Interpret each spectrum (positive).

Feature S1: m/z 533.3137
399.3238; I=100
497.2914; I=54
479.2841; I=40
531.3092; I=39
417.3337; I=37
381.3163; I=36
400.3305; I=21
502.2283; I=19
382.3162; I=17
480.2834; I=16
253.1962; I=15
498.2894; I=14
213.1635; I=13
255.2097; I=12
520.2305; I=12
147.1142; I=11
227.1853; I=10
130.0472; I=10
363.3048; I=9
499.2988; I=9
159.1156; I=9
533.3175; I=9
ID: The ion is C27H49O8S+. Much of the strong signal is not assigned to this ion. tR 6.6 min.

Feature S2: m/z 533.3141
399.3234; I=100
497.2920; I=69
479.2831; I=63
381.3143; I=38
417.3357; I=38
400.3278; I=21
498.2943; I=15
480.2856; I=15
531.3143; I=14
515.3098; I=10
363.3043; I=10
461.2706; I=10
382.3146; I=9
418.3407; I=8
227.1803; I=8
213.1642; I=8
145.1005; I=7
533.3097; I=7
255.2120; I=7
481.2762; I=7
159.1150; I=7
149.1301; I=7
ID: The ion is C27H49O8S+. Much of the strong signal is not assigned to this ion. tR 6.6 min.

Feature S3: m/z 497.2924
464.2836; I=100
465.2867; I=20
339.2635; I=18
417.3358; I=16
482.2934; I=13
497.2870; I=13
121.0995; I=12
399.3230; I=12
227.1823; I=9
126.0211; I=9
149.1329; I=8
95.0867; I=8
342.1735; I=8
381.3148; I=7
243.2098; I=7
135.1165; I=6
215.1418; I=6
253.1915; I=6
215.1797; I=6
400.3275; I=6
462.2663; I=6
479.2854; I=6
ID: Losses from the precursor: SO3 to 417.3358. Low-mass fragments fit 135.1165 C10H15+. tR 6.6 min.

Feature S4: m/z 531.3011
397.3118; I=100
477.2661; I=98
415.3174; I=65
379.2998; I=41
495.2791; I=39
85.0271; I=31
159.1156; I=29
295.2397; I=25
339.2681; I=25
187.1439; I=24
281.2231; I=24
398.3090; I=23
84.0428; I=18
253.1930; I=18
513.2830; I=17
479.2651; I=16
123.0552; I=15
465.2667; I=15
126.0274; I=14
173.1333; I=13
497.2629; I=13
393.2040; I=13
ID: Losses from the precursor: 2 H2O to 495.2791, 3 H2O to 477.2661. Low-mass fragments fit 159.1156 C12H15+, 123.0552 C6H7N2O+. tR 6.8 min.

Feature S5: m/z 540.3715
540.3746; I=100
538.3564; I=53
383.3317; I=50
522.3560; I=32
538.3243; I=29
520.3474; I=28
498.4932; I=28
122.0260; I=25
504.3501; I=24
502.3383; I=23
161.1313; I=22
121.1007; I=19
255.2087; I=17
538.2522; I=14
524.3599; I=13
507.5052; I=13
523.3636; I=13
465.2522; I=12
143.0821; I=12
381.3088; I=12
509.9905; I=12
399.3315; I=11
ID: Losses from the precursor: 2 H2O to 504.3501. Low-mass fragments fit 161.1313 C12H17+, 121.1007 C9H13+. tR 6.8 min.

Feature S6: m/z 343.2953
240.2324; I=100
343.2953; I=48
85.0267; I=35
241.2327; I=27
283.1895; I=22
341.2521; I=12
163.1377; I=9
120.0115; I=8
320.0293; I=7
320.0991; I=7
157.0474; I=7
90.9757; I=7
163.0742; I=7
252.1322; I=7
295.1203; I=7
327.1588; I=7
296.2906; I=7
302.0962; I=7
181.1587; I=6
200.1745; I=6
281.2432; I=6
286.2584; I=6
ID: Tentative composition C19H39N2O3+. tR 6.8 min.

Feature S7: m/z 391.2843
355.2605; I=100 [C24H35O2+ (loss of 2 H2O)]
356.2663; I=41
373.2735; I=39 [C24H37O3+ (loss of H2O)]
213.1639; I=12
391.2802; I=10 [precursor]
247.1708; I=8
389.2043; I=8
159.1143; I=7
337.2522; I=7 [C24H33O+ (loss of 3 H2O)]
374.2725; I=7
173.1348; I=7
187.1516; I=5
131.0816; I=5
227.1808; I=5
191.1450; I=5
161.1310; I=4 [C12H17+]
ID: The ion is C24H39O4+. A better scan would help confirm this. (p = 0.97). tR 6.8 min.

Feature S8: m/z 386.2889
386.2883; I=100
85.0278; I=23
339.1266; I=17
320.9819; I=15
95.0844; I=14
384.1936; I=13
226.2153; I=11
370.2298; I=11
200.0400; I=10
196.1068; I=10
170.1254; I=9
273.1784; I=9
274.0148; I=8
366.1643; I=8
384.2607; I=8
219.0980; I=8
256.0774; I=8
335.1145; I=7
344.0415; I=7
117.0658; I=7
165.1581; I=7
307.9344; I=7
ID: Tentative composition C21H40NO5+. tR 6.8 min.

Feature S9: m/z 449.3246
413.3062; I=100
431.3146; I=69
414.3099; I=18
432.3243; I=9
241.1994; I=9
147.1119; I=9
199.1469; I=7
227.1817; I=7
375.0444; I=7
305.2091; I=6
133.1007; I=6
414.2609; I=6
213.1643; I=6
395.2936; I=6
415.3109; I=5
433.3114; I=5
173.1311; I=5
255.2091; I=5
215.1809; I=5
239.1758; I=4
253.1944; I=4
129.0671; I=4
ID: C27H45O5+; most likely C27H44O5 as [M+H]+. No structure assigned. tR 6.9 min.

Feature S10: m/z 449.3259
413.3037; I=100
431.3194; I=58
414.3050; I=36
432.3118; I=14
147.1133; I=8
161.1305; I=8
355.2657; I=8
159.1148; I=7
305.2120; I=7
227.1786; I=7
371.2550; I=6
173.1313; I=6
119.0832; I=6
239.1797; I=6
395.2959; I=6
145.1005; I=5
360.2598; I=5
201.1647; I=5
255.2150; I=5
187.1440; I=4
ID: C27H45O5+; most likely C27H44O5 as [M+H]+. No structure assigned. tR 6.9 min.

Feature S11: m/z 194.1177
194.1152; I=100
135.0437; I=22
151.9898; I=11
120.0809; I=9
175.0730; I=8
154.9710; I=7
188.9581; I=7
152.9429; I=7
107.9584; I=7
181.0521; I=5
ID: C11H16NO2+; most likely C11H15NO2 as [M+H]+. No structure assigned. tR 6.9 min.

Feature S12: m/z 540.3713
540.3701; I=100 [precursor]
522.3584; I=54 [C30H52NO4S+ (loss of H2O)]
383.3315; I=36 [C24H47OS+ (loss of C6H7NO4)]
504.3500; I=20 [C30H50NO3S+ (loss of 2 H2O)]
538.3494; I=15
523.3683; I=12 [C30H53NO4S+•]
384.3359; I=10
498.4868; I=10
283.2446; I=9 [C18H35S+]
505.3510; I=8
255.2142; I=7
520.3425; I=6
175.1476; I=5 [C13H19+]
507.5000; I=5
519.3258; I=4
215.1812; I=4 [C13H27S+]
509.9923; I=4
161.1292; I=4
122.0264; I=4 [C3H8NO2S+]
498.9952; I=4
253.1891; I=3
508.0064; I=3
ID: Tentative composition C30H54NO5S+. (p = 0.60). tR 6.9 min.

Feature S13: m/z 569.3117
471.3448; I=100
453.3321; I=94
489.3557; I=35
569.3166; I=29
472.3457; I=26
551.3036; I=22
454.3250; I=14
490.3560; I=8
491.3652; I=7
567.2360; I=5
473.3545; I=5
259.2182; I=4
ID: The ion is C28H50NaO8S+. A better scan would help confirm this. tR 6.9 min.

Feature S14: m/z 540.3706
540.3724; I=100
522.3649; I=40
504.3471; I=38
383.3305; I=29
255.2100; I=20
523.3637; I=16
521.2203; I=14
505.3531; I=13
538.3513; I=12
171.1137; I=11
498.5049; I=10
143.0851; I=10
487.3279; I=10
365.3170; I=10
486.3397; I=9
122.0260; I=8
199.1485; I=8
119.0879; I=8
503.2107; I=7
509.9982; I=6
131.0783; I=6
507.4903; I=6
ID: Tentative composition C30H54NO5S+. tR 6.9 min.

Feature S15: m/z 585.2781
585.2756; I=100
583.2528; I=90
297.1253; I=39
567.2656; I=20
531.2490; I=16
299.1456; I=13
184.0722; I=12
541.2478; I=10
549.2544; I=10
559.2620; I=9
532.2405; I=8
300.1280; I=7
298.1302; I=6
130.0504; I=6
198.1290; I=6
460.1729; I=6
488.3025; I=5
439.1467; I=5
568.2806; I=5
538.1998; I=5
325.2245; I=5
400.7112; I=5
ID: Losses from the precursor: H2O to 567.2656, 2 H2O to 549.2544. tR 6.9 min.

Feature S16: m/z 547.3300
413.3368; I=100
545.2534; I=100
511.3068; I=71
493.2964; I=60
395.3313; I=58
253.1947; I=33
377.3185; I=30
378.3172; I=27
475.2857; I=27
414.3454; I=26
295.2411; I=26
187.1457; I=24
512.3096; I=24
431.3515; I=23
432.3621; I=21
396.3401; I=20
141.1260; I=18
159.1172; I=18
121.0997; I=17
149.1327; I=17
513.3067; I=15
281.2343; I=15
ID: The ion is C28H51O8S+. tR 7.0 min.

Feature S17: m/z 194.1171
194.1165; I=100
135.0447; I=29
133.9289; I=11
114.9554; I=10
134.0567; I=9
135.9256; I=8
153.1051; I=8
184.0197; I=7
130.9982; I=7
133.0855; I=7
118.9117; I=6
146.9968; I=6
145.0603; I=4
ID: Tentative composition C11H16NO2+. A better scan would help confirm this. tR 7.0 min.

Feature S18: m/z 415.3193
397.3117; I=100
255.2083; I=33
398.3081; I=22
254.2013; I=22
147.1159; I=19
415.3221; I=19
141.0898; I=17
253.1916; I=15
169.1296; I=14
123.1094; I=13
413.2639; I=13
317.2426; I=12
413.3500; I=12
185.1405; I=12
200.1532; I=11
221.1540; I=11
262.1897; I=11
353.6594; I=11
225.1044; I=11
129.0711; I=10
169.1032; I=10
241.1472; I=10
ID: C27H43O3+; most likely C27H42O3 as [M+H]+. No structure assigned. tR 7.0 min.

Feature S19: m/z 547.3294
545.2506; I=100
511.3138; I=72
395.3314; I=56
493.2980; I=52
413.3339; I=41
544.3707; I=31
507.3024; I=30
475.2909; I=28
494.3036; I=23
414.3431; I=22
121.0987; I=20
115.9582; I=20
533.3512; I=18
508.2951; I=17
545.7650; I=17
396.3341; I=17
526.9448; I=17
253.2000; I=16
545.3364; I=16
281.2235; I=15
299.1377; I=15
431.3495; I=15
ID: Tentative composition C28H51O8S+. Much of the strong signal is not assigned to this ion. tR 7.0 min.

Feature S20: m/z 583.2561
583.2530; I=100 [precursor]
297.1230; I=57 [C17H17N2O3+]
539.2378; I=13 [C32H33N3O5+•]
541.2450; I=13
298.1242; I=12
299.1412; I=6 [C22H19O+]
83.0831; I=6
191.1788; I=6 [C14H23+]
378.2177; I=5
560.2573; I=5
238.1118; I=5
269.1257; I=4 [C16H17N2O2+]
466.2374; I=4 [C31H32NO3+ (loss of C2H3N3O3)]
304.0612; I=4
521.0382; I=4
487.2567; I=4 [C30H35N2O4+ (loss of C3N2O2)]
130.0510; I=4
156.9289; I=4
406.7549; I=4
424.1269; I=4 [C25H18N3O4+ (loss of C8H17NO2)]
465.1887; I=4 [C28H25N4O3+ (loss of C5H10O3)]
477.6661; I=4
ID: Tentative composition C33H35N4O6+. (p = 0.66). tR 7.0 min.

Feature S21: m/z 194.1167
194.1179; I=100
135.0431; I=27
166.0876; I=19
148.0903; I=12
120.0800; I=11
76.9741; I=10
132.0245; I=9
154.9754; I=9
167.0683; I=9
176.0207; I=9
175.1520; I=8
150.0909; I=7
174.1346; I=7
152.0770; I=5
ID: Tentative composition C11H16NO2+. A better scan would help confirm this. tR 7.0 min.

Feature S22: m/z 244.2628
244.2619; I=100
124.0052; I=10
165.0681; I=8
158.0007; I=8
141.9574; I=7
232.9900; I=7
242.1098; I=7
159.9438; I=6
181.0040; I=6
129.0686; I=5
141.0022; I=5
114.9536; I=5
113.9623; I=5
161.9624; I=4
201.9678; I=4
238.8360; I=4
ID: Tentative composition C15H34NO+. A better scan would help confirm this. tR 7.0 min.

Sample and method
Source: Mus musculus
MS platform: Bruker impact HD (Q-TOF)
Preparation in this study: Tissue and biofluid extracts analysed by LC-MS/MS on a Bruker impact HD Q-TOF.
Sample metadata: time: embryonic day 17.5
Study: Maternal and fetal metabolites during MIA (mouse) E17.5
Keywords: Microbiome, pregnancy, fetomaternal
